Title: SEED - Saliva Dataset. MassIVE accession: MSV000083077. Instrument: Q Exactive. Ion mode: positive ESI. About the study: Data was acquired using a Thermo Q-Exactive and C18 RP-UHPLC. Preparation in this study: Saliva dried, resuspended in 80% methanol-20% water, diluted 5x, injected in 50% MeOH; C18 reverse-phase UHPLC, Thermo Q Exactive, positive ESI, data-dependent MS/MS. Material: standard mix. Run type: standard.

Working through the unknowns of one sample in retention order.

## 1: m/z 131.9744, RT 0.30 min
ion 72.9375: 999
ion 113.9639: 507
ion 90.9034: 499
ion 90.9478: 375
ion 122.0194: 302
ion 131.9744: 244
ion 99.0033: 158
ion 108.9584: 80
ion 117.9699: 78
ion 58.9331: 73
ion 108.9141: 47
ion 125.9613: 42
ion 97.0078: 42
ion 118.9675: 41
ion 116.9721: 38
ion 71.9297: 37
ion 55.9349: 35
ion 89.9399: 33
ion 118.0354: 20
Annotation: Reads as inorganic or metal-containing ion.

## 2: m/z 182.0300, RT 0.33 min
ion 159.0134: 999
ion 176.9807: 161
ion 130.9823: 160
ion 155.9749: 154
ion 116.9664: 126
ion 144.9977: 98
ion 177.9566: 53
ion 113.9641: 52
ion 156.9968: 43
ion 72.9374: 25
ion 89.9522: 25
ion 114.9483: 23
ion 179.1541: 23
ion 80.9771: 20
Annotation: Reads as inorganic or metal-containing ion.

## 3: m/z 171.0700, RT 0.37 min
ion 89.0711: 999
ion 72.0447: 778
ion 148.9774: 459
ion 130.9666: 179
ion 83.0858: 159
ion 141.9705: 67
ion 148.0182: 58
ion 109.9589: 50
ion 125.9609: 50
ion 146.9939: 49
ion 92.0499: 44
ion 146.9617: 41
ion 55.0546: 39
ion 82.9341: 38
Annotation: Not annotated.

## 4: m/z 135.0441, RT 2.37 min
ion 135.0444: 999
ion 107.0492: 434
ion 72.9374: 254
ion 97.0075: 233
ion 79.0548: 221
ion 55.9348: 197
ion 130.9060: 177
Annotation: Composition C8H7O2+; not identified further.

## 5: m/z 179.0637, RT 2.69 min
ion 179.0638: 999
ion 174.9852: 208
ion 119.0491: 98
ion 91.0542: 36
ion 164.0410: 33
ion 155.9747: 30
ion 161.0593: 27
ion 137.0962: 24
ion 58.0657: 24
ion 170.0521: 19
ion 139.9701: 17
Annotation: Unassigned.

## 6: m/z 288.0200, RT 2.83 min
ion 156.0115: 999 <C6H6NO2S+>
ion 108.0445: 487 <C6H6NO+>
ion 157.0152: 216
ion 158.0069: 206
ion 68.0499: 101 <C4H6N+>
ion 109.0479: 88
ion 92.0495: 69 <C6H6N+>
ion 288.0206: 46 <C10H11ClN3O3S+ precursor>
ion 132.0138: 41
ion 110.0601: 28
ion 159.0105: 25
ion 65.0390: 24
Annotation: [M+H]+ of C10H10ClN3O3S; best candidate, uncertain: Cc1onc(NS(=O)(=O)c2ccc(N)cc2)c1Cl.
Ranked candidates for C10H10ClN3O3S [M+H]+: 67% Cc1onc(NS(=O)(=O)c2ccc(N)cc2)c1Cl; 33% something else

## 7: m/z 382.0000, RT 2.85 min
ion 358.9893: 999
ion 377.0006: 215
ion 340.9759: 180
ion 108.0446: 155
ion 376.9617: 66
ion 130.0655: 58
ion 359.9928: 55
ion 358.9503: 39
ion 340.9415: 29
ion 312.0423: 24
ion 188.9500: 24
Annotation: No annotation.

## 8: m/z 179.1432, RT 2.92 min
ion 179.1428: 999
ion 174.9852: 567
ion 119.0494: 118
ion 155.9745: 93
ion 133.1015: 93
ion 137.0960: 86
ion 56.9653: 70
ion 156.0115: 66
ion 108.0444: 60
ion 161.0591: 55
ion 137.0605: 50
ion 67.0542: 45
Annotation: Best ion formula, uncertain: C12H19O+.
